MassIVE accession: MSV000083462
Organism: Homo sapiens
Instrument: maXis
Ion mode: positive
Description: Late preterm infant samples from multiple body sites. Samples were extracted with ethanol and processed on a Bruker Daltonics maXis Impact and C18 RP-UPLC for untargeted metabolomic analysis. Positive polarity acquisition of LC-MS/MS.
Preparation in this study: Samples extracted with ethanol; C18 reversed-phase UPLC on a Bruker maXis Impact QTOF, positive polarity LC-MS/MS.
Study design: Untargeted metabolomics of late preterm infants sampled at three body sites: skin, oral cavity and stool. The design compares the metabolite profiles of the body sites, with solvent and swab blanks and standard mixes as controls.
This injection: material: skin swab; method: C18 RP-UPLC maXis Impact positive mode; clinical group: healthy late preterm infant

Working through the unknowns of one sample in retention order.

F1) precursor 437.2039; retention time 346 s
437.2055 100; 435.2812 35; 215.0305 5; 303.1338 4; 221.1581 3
Ion formula C23H30N2NaO5+; adduct and structure open. Another ion of the same compound would help confirm this.

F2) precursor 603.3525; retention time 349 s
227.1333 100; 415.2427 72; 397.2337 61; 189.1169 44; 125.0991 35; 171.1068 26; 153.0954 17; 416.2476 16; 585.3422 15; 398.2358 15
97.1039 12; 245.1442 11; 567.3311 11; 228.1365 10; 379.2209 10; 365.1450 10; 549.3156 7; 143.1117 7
Losses from the precursor: H2O to 585.3422, 2 H2O to 567.3311.

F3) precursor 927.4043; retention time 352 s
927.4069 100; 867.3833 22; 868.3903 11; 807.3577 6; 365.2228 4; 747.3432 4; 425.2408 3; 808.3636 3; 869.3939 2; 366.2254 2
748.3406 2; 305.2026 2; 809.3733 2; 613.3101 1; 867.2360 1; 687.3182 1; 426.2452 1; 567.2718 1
Losses from the precursor: C2H4O2 to 867.3833, C6H12O6 to 747.3432.

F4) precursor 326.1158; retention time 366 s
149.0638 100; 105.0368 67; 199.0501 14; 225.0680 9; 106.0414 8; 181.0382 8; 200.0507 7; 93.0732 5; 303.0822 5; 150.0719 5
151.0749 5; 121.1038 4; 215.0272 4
Formula candidates: C14H20N3O4S+ (score 0.09, explains 86%).

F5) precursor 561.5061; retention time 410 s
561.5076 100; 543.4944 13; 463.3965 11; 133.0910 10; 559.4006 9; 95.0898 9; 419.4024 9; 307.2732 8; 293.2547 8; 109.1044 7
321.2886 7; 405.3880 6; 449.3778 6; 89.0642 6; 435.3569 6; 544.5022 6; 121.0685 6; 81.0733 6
Losses from the precursor: H2O to 543.4944.

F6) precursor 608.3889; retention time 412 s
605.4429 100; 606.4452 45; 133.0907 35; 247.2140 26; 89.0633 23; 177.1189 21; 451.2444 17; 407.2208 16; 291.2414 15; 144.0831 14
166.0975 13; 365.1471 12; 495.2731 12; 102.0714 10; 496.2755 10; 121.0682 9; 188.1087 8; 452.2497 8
Tentative composition C26H58NO14+. This scan alone may not settle the call.

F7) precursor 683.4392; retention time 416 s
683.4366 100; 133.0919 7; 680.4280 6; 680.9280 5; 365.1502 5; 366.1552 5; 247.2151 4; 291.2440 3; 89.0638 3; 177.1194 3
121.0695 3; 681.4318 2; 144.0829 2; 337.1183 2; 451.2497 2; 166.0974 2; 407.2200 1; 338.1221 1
Tentative composition C35H64NaO11+. This scan alone may not settle the call.

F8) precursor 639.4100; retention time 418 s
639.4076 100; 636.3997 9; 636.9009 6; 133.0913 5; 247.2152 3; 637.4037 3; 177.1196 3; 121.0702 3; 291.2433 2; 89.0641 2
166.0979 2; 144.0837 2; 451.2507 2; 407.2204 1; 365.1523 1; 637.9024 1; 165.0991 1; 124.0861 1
Tentative composition C33H60NaO10+. This scan alone may not settle the call.

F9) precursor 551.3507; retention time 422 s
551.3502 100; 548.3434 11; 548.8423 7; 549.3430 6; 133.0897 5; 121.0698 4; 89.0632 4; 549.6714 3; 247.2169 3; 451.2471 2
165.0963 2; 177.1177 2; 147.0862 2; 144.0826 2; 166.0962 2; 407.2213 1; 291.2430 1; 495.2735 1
Tentative composition C29H52NaO8+. Another ion of the same compound would help confirm this.

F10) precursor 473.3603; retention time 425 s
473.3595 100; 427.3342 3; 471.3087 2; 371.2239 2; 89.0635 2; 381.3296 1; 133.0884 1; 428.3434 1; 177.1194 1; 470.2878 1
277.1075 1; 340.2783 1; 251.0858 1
Tentative composition C30H49O4+. This scan alone may not settle the call.

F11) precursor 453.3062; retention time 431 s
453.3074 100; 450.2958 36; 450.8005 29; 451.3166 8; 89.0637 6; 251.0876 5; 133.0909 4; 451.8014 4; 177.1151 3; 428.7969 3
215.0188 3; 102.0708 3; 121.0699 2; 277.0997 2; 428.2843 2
Tentative composition C22H45O9+. The call may need more than this one scan.

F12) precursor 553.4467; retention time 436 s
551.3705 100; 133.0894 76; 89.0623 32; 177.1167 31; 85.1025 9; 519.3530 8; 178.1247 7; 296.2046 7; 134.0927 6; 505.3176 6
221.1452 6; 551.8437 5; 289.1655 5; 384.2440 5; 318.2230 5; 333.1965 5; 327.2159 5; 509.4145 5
Tentative composition C28H61N2O8+. Another ion of the same compound would help confirm this.

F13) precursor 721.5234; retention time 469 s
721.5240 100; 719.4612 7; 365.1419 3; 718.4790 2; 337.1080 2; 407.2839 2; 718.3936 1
Tentative composition C40H74NaO9+. Another ion of the same compound would help confirm this.

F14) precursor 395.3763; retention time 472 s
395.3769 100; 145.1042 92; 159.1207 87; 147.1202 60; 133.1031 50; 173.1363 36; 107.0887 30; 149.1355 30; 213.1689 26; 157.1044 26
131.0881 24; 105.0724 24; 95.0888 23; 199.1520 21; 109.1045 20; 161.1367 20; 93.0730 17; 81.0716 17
Low-mass fragments fit 81.0716 C6H9+.

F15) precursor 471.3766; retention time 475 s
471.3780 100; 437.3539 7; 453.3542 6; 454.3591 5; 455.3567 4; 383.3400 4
Tentative composition C29H52NaO3+. Another ion of the same compound would help confirm this.

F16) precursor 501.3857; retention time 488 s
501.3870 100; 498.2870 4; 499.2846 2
Tentative composition C30H54NaO4+. Another ion of the same compound would help confirm this.

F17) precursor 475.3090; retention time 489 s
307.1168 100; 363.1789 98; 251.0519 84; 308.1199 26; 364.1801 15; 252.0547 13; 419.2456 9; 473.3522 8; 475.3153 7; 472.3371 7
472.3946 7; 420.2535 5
Formula candidates: C28H43O6+ (score 0.12, explains 69%).

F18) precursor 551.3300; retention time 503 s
551.3312 100 C33H44FN2O4+ (precursor); 477.2545 11 C29H34FN2O3+ (C4H10O lost); 495.2651 10 C29H36FN2O4+ (C4H8 lost); 549.3187 9; 449.2562 8; 549.3564 5; 451.2761 5; 337.1094 3; 478.2632 3; 338.1196 3 C20H17FNO3+
Tentative composition C33H44FN2O4+. This scan alone may not settle the call.
Candidates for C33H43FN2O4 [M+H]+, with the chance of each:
  Cc1nc2c(cc(C3CCC(C)(C)CC3)n2C)c(-c2cc(F)c3c(c2C)CCCO3)c1C(OC(C)(C)C)C(=O)O, p=0.27
  not listed, p=0.73

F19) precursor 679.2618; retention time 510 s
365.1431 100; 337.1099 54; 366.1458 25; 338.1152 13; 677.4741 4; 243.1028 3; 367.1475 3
Formula candidates: C33H43O15+ (score 0.41, explains 87%).

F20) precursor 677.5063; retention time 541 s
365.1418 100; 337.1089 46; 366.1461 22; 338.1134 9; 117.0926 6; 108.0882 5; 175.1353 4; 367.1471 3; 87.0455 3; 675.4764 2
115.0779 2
Tentative composition C37H70N2NaO7+. This scan alone may not settle the call.

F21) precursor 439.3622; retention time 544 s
439.3618 100 C30H47O2+ (precursor); 437.3387 6; 205.1604 6 C14H21O+; 233.1877 5 C16H25O+; 233.1548 4 C15H21O2+; 133.1057 4; 149.1352 4; 287.2406 4 C20H31O+ (C10H16O lost); 205.1973 3 C15H25+; 191.1872 3
173.1403 3
Likely formula C30H46O2 ([M+H]+, ion C30H47O2+). This scan alone may not settle the call.
Candidates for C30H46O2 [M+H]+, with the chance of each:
  Olean-12-ene-3,11-dione, CC1(C)CCC2(C)CCC3(C)C(=CC(=O)C4C5(C)CCC(=O)C(C)(C)C5CCC43C)C2C1, p=0.20
  CC1CCC2(C)CCC3(C)C(=CC(=O)C4C5(C)CCC(=O)C(C)(C)C5CCC43C)C2C1C, p=0.09
  CC1(CO)CCC2(C)CCC3(C)C(=CC(=O)C4C5(C)CC=CC(C)(C)C5CCC43C)C2C1, p=0.07
  CC1CCC2(C)CCC3(C)C(=CCC4C5(C)C=C(O)C(=O)C(C)(C)C5CCC43C)C2C1C, p=0.03
  not listed, p=0.61

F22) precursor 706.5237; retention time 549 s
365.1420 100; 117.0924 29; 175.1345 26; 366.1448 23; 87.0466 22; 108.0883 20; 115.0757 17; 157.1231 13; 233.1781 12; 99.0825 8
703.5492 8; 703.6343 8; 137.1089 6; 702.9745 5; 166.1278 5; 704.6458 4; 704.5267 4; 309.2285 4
Low-mass fragments fit 137.1089 C8H13N2+, 99.0825 C6H11O+.

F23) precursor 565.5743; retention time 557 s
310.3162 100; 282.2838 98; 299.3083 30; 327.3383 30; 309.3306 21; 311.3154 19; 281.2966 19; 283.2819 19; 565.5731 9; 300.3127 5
Ion formula C36H73N2O2+; adduct and structure open. This scan alone may not settle the call. Much of the strong signal is not assigned to this ion.

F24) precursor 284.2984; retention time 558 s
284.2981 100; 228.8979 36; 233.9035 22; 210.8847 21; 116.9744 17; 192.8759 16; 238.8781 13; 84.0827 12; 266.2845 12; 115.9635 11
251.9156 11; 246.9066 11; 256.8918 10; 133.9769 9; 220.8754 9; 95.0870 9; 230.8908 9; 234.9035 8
Likely inorganic or metal-containing ion.

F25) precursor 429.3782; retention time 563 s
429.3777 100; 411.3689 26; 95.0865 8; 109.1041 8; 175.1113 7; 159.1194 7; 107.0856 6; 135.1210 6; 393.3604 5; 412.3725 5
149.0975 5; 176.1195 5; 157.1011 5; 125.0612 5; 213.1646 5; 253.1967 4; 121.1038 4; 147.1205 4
Ion formula C29H49O2+; adduct and structure open.
